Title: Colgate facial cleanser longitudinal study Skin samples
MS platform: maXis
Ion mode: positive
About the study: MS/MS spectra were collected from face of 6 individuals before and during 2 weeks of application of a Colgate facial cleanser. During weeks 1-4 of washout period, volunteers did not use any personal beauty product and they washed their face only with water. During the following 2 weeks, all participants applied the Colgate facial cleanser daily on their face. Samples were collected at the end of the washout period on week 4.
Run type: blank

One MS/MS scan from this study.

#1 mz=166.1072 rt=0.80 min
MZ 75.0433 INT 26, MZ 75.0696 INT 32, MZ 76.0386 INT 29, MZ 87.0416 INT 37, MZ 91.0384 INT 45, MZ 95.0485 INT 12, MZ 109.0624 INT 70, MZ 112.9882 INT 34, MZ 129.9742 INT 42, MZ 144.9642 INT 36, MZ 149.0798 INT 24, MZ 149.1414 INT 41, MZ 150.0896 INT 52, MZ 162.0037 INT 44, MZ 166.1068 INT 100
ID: Ion formula probably C6H16NO4+. The call may need more than this one scan.
